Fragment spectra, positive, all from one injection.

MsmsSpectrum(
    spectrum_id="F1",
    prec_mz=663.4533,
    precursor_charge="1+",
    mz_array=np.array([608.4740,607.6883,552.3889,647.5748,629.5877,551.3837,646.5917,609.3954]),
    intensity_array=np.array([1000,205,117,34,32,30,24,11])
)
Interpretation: The ion is C42H64O4P+. This scan alone may not settle the call. Eluted at 21.2 min.

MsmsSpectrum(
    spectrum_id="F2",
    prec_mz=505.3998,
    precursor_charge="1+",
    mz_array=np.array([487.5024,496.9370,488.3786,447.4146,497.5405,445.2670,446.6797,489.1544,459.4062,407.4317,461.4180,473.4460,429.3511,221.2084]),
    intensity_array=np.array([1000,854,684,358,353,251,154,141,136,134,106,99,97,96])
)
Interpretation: Ion formula probably C30H53N2O4+. This scan alone may not settle the call. Eluted at 21.3 min.

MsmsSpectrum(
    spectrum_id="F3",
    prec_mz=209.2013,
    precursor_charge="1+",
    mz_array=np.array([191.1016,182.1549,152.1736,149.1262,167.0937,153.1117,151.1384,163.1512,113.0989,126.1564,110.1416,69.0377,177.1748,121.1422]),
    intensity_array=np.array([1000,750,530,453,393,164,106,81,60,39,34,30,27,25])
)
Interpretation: The ion is C13H25N2+. This scan alone may not settle the call. Eluted at 21.3 min.

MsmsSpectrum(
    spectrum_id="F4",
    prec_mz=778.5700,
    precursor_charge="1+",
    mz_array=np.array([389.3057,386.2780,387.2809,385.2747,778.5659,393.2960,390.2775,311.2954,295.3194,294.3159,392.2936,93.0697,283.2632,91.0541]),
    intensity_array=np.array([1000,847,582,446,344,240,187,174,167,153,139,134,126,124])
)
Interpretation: Low-mass fragments fit 93.0697 C7H9+, 91.0541 C7H7+. Eluted at 21.3 min.

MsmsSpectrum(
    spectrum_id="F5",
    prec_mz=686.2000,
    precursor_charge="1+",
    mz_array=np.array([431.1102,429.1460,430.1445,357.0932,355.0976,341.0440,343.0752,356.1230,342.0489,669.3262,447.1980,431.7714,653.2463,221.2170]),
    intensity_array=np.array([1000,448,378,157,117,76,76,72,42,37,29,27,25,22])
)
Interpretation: Likely siloxane background ion. This scan alone may not settle the call. Eluted at 21.6 min.

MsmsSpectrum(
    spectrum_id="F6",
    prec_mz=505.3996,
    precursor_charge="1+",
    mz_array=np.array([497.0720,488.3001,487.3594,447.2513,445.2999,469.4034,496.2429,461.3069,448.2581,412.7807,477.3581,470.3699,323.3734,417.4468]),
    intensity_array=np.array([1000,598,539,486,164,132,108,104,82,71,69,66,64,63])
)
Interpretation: Ion formula probably C30H53N2O4+. This scan alone may not settle the call. Eluted at 21.7 min.

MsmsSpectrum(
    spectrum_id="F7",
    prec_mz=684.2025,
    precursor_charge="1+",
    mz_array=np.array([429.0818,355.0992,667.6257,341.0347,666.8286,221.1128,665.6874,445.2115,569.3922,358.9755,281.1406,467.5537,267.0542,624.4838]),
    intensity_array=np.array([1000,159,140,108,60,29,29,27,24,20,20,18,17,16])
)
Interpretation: Likely siloxane background ion. This scan alone may not settle the call. Eluted at 21.7 min.

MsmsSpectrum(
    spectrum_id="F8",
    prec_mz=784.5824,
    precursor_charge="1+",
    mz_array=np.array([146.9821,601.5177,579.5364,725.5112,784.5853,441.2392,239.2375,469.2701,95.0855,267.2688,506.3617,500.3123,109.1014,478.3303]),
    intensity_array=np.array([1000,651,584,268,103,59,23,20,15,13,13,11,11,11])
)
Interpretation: Ion formula probably C42H84NNaO8P+. Class: Glycerophospholipids. Eluted at 21.8 min.
Peaks: m/z 784.5853 C42H84NNaO8P+ (precursor); m/z 725.5112 C39H75NaO8P+ loss of C3H9N; m/z 601.5177 C37H70NaO4+; m/z 579.5364 C37H71O4+; m/z 441.2392 C21H39NaO6P+; m/z 146.9821 C2H5NaO4P+

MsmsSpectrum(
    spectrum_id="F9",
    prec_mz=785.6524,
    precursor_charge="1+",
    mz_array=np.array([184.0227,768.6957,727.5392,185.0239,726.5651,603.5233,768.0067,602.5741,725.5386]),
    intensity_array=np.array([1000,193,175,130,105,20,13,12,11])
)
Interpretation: Ion formula probably C45H90N2O6P+. Eluted at 21.8 min.

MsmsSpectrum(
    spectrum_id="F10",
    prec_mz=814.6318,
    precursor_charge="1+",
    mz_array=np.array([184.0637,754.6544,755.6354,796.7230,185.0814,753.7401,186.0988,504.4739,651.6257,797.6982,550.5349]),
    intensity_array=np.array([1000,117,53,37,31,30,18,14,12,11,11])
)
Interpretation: Ion formula probably C46H89NO8P+. This scan alone may not settle the call. Eluted at 21.9 min.

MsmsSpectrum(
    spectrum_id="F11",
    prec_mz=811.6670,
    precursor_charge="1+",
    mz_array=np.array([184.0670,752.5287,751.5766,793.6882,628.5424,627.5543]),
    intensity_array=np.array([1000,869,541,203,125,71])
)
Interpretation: Ion formula probably C47H92N2O6P+. This scan alone may not settle the call. Much of the strong signal is not assigned to this ion. Eluted at 22.0 min.

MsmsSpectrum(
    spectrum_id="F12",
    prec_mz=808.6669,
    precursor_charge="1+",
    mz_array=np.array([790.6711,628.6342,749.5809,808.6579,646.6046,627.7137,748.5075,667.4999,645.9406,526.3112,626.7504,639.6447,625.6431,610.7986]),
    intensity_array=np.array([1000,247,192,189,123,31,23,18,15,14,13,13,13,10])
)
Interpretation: Ion formula probably C48H90NO8+. This scan alone may not settle the call. Much of the strong signal is not assigned to this ion. Eluted at 22.4 min.

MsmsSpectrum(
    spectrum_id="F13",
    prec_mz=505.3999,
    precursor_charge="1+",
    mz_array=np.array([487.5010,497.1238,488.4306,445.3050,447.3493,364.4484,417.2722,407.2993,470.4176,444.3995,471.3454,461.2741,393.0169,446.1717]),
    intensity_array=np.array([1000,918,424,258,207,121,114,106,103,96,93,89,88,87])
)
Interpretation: Ion formula probably C30H53N2O4+. This scan alone may not settle the call. Much of the strong signal is not assigned to this ion. Eluted at 22.4 min.

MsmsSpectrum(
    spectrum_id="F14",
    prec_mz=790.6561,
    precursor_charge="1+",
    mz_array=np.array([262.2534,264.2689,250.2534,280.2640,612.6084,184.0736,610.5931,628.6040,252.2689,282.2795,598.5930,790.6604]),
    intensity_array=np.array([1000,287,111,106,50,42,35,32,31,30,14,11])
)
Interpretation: A weak lead: HexCer 42:3;O2, C48H89NO8, [M+H-H2O]+. Eluted at 22.4 min.
Peaks: m/z 790.6604 C48H88NO7+ (precursor); m/z 612.6084 C42H78NO+; m/z 280.2640 C18H34NO+; m/z 264.2689 C18H34N+; m/z 262.2534 C18H32N+; m/z 250.2534 C17H32N+

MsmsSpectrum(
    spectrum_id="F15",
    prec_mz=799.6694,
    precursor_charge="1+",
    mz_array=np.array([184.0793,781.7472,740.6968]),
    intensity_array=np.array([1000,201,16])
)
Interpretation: Ion formula probably C46H92N2O6P+. This scan alone may not settle the call. Much of the strong signal is not assigned to this ion. Eluted at 22.5 min.

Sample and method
Acquired on: LTQ Velos ETD
Sample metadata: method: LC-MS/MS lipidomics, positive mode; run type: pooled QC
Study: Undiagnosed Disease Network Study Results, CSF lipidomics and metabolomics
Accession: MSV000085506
